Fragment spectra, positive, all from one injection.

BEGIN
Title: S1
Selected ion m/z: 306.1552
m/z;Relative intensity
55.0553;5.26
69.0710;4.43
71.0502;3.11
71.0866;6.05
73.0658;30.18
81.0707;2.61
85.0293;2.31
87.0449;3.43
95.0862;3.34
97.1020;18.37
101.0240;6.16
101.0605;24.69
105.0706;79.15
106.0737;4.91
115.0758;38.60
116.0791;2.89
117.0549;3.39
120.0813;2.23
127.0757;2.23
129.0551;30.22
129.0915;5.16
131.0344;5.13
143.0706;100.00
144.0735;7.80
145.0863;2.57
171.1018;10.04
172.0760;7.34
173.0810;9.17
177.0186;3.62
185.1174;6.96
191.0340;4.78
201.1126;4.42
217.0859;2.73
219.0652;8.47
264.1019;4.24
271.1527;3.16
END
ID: Ion formula probably C13H24NO7+. Confidence 0.67. Retention time: 7.7 min.
Fragment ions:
m/z 201.1126 C10H17O4+
m/z 185.1174 C10H17O3+
m/z 173.0810 C8H13O4+
m/z 172.0760 C11H10NO+
m/z 171.1018 C9H15O3+
m/z 131.0344 C5H7O4+
m/z 129.0915 C7H13O2+
m/z 129.0551 C6H9O3+
m/z 115.0758 C6H11O2+
m/z 105.0706 C8H9+
m/z 101.0605 C5H9O2+
m/z 101.0240 C4H5O3+
m/z 97.1020 C7H13+
m/z 73.0658 C4H9O+
m/z 71.0866 C5H11+
m/z 69.0710 C5H9+
m/z 55.0553 C4H7+

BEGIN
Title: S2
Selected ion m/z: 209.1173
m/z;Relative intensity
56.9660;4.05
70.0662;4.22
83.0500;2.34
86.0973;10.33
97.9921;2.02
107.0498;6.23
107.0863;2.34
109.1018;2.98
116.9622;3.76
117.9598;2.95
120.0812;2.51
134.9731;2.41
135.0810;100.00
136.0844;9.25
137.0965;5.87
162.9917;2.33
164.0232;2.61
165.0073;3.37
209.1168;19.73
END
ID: By mass alone: 137.0965 C9H13O+, 135.0810 C9H11O+, 107.0498 C7H7O+, 86.0973 C5H12N+. No confident formula. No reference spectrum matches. Retention time: 7.7 min.

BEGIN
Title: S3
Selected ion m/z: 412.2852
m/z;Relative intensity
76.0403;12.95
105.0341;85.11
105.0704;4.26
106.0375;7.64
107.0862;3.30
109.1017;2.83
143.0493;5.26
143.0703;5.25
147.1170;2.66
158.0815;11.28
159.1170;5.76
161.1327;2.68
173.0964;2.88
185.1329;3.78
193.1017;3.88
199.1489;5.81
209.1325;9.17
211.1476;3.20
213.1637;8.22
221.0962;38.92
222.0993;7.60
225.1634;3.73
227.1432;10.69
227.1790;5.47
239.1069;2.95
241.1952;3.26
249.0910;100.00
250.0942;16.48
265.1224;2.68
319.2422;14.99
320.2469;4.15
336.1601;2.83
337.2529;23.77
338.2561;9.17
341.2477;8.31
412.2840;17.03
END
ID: Ion formula probably C26H38NO3+. This ion alone may not settle the call. Confidence 0.71. Retention time: 7.7 min.
Fragment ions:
m/z 412.2840 C26H38NO3+ (precursor)
m/z 341.2477 C23H33O2+ loss of C3H5NO
m/z 337.2529 C24H33O+ loss of C2H5NO2
m/z 319.2422 C24H31+ loss of C2H7NO3
m/z 227.1432 C16H19O+
m/z 221.0962 C16H13O+
m/z 213.1637 C16H21+
m/z 209.1325 C16H17+
m/z 199.1489 C15H19+
m/z 159.1170 C12H15+
m/z 158.0815 C7H12NO3+
m/z 143.0493 C10H7O+
m/z 105.0704 C8H9+
m/z 105.0341 C7H5O+
m/z 76.0403 C2H6NO2+

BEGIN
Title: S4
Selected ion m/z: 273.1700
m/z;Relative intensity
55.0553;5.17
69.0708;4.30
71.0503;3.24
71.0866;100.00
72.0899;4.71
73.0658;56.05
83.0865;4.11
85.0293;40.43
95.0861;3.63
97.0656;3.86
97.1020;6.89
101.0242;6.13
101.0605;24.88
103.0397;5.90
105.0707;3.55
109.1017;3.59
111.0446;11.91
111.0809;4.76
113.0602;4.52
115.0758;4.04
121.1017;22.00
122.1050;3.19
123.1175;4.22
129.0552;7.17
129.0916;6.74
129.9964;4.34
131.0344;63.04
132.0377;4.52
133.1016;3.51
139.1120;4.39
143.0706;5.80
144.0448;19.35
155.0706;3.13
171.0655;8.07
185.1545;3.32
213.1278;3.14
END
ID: Ion formula probably C14H25O5+. Confidence 0.53. Retention time: 7.7 min.
Fragment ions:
m/z 171.0655 C8H11O4+
m/z 139.1120 C9H15O+
m/z 131.0344 C5H7O4+
m/z 129.0916 C7H13O2+
m/z 129.0552 C6H9O3+
m/z 123.1175 C9H15+
m/z 121.1017 C9H13+
m/z 115.0758 C6H11O2+
m/z 113.0602 C6H9O2+
m/z 111.0809 C7H11O+
m/z 111.0446 C6H7O2+
m/z 103.0397 C4H7O3+
m/z 101.0605 C5H9O2+
m/z 101.0242 C4H5O3+
m/z 97.1020 C7H13+
m/z 85.0293 C4H5O2+
m/z 83.0865 C6H11+
m/z 73.0658 C4H9O+
m/z 71.0866 C5H11+
m/z 69.0708 C5H9+
m/z 55.0553 C4H7+

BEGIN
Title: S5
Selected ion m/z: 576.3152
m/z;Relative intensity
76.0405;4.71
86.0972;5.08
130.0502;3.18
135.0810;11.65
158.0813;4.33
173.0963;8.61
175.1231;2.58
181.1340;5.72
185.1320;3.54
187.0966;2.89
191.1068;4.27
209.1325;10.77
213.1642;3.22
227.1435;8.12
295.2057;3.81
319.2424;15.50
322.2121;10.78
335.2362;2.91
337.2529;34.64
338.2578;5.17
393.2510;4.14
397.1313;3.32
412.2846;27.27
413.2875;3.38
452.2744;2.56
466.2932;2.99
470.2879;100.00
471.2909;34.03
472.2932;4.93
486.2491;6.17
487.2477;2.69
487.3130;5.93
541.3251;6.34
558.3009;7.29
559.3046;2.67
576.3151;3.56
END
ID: Ion formula probably C29H47NNaO9+. This ion alone may not settle the call. Confidence 0.56. Retention time: 7.7 min.
Fragment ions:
m/z 576.3151 C29H47NNaO9+ (precursor)
m/z 470.2879 C26H41NNaO5+
m/z 393.2510 C19H37O8+
m/z 337.2529 C24H33O+
m/z 227.1435 C16H19O+
m/z 209.1325 C16H17+
m/z 191.1068 C12H15O2+
m/z 173.0963 C12H13O+
m/z 158.0813 C7H12NO3+
m/z 135.0810 C9H11O+
m/z 86.0972 C5H12N+
m/z 76.0405 C2H6NO2+

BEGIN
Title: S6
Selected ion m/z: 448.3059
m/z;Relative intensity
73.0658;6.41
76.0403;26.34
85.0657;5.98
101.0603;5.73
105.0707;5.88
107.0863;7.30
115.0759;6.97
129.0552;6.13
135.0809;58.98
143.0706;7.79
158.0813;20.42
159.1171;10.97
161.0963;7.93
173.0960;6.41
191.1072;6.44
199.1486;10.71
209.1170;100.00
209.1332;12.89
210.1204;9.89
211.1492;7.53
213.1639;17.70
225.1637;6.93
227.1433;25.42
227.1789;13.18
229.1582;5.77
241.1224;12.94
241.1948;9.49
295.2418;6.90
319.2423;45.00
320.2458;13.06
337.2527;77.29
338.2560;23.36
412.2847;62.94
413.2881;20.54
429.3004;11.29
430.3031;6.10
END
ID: [M+H-H2O]+ of C26H43NO6; probably glycocholic acid, CC(CCC(=O)NCC(=O)O)C1CCC2C3C(O)CC4CC(O)CCC4(C)C3CC(O)C12C or a near isomer. Class: Steroids and steroid derivatives. Confidence 0.78. Retention time: 7.7 min.
Fragment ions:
m/z 412.2847 C26H38NO3+ loss of 2 H2O
m/z 337.2527 C24H33O+
m/z 319.2423 C24H31+
m/z 295.2418 C22H31+
m/z 241.1224 C16H17O2+
m/z 227.1433 C16H19O+
m/z 225.1637 C17H21+
m/z 213.1639 C16H21+
m/z 211.1492 C16H19+
m/z 209.1332 C16H17+
m/z 209.1170 C12H17O3+
m/z 199.1486 C15H19+
m/z 191.1072 C12H15O2+
m/z 173.0960 C12H13O+
m/z 161.0963 C11H13O+
m/z 159.1171 C12H15+
m/z 158.0813 C7H12NO3+
m/z 135.0809 C9H11O+
m/z 129.0552 C6H9O3+
m/z 115.0759 C6H11O2+
m/z 107.0863 C8H11+
m/z 105.0707 C8H9+
m/z 101.0603 C5H9O2+
m/z 85.0657 C5H9O+
m/z 76.0403 C2H6NO2+
m/z 73.0658 C4H9O+

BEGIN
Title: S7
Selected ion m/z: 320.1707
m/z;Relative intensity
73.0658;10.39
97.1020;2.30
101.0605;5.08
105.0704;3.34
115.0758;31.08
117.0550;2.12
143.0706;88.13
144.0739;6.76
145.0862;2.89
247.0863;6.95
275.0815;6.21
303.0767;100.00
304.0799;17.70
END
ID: C14H26NO7+; most likely C14H22O7 as [M+NH4]+. No structure assigned. This scan alone may not settle the call. Confidence 0.77. Retention time: 7.8 min.
Fragment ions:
m/z 115.0758 C6H11O2+
m/z 101.0605 C5H9O2+
m/z 73.0658 C4H9O+

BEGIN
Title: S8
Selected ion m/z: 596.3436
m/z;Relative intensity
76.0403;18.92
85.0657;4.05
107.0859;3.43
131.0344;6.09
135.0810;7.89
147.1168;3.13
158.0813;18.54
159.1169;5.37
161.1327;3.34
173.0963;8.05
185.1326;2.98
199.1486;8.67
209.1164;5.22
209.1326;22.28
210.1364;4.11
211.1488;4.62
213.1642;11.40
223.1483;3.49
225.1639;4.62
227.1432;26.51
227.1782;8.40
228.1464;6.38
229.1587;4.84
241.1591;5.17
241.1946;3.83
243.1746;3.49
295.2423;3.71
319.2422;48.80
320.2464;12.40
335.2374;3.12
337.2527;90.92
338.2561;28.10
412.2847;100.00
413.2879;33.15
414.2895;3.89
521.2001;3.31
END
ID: By mass alone: 159.1169 C12H15+, 135.0810 C9H11O+, 131.0344 C5H7O4+. No confident formula. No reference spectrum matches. Retention time: 7.8 min.

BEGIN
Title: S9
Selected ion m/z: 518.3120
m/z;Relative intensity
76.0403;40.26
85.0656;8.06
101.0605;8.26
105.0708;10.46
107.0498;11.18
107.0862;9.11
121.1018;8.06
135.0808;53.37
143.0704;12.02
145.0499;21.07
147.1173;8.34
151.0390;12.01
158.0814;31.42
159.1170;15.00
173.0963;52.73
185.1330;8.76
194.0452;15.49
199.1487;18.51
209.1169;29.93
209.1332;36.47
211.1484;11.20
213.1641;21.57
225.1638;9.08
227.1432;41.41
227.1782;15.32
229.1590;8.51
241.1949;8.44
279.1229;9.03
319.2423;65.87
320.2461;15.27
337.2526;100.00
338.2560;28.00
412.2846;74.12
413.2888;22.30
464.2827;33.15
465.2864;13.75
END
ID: Mass differences fit 3 H2O to 464.2827. By mass alone: 159.1170 C12H15+, 147.1173 C11H15+, 135.0808 C9H11O+, 121.1018 C9H13+, 107.0862 C8H11+, 107.0498 C7H7O+, 105.0708 C8H9+, 101.0605 C5H9O2+, 85.0656 C5H9O+, 76.0403 C2H6NO2+. No confident formula. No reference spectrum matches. Retention time: 7.8 min.

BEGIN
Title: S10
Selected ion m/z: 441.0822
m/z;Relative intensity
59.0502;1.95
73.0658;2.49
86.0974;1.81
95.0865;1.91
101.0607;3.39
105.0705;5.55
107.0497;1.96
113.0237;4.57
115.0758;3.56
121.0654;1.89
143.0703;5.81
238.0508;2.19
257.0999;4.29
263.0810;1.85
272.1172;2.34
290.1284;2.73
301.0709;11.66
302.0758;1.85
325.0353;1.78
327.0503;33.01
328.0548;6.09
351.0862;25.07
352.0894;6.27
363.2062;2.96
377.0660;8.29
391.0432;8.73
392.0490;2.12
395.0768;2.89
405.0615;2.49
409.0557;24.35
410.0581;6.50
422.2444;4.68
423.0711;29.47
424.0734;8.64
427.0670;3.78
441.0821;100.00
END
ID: Ion formula probably C22H17O10+. Confidence 0.65. Retention time: 7.8 min.
Fragment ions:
m/z 441.0821 C22H17O10+ (precursor)
m/z 427.0670 C21H15O10+ loss of CH2
m/z 423.0711 C22H15O9+ loss of H2O
m/z 409.0557 C21H13O9+ loss of CH4O
m/z 405.0615 C22H13O8+ loss of 2 H2O
m/z 395.0768 C21H15O8+ loss of CH2O2
m/z 377.0660 C21H13O7+ loss of CH2O2 + H2O
m/z 351.0862 C20H15O6+ loss of C2H2O4
m/z 327.0503 C17H11O7+
m/z 325.0353 C17H9O7+
m/z 301.0709 C16H13O6+
m/z 121.0654 C8H9O+
m/z 113.0237 C5H5O3+
m/z 107.0497 C7H7O+
m/z 105.0705 C8H9+
m/z 59.0502 C3H7O+

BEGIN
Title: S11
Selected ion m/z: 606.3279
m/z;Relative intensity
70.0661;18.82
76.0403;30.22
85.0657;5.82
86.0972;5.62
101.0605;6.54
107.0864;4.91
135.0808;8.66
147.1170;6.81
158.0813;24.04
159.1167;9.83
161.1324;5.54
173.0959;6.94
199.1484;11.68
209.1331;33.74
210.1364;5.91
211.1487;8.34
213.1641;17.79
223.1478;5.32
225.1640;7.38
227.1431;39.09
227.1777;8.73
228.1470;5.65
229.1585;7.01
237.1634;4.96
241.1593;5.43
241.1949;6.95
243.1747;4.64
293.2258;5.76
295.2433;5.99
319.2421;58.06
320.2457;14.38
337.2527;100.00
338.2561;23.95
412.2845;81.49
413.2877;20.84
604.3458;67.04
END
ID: Ion formula probably C32H48NO10+. Confidence 0.55. Retention time: 7.8 min.
Fragment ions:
m/z 412.2845 C26H38NO3+
m/z 337.2527 C24H33O+
m/z 319.2421 C24H31+
m/z 295.2433 C22H31+
m/z 243.1747 C17H23O+
m/z 241.1949 C18H25+
m/z 241.1593 C17H21O+
m/z 229.1585 C16H21O+
m/z 227.1431 C16H19O+
m/z 225.1640 C17H21+
m/z 213.1641 C16H21+
m/z 211.1487 C16H19+
m/z 209.1331 C16H17+
m/z 199.1484 C15H19+
m/z 173.0959 C12H13O+
m/z 161.1324 C12H17+
m/z 159.1167 C12H15+
m/z 158.0813 C7H12NO3+
m/z 147.1170 C11H15+
m/z 135.0808 C9H11O+
m/z 107.0864 C8H11+
m/z 101.0605 C5H9O2+
m/z 86.0972 C5H12N+
m/z 85.0657 C5H9O+
m/z 76.0403 C2H6NO2+
m/z 70.0661 C4H8N+

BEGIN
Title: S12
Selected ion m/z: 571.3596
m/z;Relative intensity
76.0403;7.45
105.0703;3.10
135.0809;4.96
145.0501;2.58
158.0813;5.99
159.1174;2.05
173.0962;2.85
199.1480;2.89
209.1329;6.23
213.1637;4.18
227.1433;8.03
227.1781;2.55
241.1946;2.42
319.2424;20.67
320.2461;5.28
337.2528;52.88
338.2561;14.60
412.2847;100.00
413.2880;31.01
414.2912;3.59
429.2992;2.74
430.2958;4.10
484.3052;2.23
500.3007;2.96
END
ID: Ion formula probably C29H51N2O9+. Retention time: 7.8 min.

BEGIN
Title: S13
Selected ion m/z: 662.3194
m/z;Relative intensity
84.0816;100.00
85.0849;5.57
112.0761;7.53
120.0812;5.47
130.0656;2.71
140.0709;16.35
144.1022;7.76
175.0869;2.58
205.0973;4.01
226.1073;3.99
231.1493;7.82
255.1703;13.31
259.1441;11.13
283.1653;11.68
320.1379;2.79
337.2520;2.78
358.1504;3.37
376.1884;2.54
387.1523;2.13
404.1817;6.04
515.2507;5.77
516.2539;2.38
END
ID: Ion formula probably C35H44N5O8+. Class: Carboxylic acids and derivatives. Confidence 0.77. Retention time: 7.8 min.
Fragment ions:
m/z 515.2507 C26H35N4O7+
m/z 404.1817 C20H26N3O6+
m/z 283.1653 C14H23N2O4+
m/z 259.1441 C15H19N2O2+
m/z 255.1703 C13H23N2O3+
m/z 231.1493 C14H19N2O+
m/z 205.0973 C11H13N2O2+
m/z 144.1022 C7H14NO2+
m/z 140.0709 C7H10NO2+
m/z 120.0812 C8H10N+
m/z 112.0761 C6H10NO+
m/z 84.0816 C5H10N+

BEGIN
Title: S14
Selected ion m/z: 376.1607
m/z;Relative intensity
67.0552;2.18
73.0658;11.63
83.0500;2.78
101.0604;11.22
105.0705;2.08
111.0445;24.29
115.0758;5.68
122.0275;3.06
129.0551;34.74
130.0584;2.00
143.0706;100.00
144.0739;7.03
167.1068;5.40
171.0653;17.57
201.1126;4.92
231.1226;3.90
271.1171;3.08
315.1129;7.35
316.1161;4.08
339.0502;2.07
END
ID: Tentative formulas, best first: C16H26NO9+, score 0.53; C17H30NO4S2+, score 0.27. Top candidate: [M+NH4]+ of C16H22O9. Assuming C16H26NO9+: fragment formulas: 201.1126 C10H17O4+, 171.0653 C8H11O4+, 167.1068 C10H15O2+, 129.0551 C6H9O3+, 115.0758 C6H11O2+, 111.0445 C6H7O2+, 101.0604 C5H9O2+, 73.0658 C4H9O+. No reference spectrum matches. Retention time: 7.8 min.

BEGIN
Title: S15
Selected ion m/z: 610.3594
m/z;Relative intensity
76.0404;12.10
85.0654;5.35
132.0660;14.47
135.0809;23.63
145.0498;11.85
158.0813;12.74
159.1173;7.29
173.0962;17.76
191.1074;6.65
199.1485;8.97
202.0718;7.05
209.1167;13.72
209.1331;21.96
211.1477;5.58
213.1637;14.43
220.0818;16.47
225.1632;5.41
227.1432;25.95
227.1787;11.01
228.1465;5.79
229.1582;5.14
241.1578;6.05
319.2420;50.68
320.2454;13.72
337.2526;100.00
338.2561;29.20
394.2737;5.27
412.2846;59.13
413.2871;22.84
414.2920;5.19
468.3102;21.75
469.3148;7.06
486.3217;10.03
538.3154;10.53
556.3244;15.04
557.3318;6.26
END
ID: By mass alone: 159.1173 C12H15+, 135.0809 C9H11O+, 132.0660 C5H10NO3+, 85.0654 C5H9O+. No confident formula. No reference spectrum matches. Retention time: 7.8 min.

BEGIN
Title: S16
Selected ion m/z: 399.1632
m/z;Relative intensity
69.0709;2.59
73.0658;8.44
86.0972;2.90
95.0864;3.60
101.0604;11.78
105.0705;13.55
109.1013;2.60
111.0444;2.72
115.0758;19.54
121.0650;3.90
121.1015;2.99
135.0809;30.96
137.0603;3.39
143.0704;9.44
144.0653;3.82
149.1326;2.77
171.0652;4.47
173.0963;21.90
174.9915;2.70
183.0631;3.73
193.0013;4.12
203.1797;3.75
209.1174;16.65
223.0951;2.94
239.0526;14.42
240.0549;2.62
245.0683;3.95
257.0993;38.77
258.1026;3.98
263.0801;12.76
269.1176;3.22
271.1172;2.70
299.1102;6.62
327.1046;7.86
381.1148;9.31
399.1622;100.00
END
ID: By mass alone: 149.1326 C11H17+, 144.0653 C6H10NO3+, 135.0809 C9H11O+, 121.1015 C9H13+, 121.0650 C8H9O+, 115.0758 C6H11O2+, 111.0444 C6H7O2+, 109.1013 C8H13+, 105.0705 C8H9+, 101.0604 C5H9O2+, 95.0864 C7H11+, 86.0972 C5H12N+. No confident formula. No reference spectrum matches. Retention time: 7.8 min.

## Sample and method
Source: Fusarium fujikuroi
MS platform: Q Exactive
Medium: high-nitrogen ICI medium (60 mM NH4NO3)
Treatment: conditioned medium of R. solanacearum GMI1000 (ralsolamycin producer)
Material: culture extract
Project: Fusarium
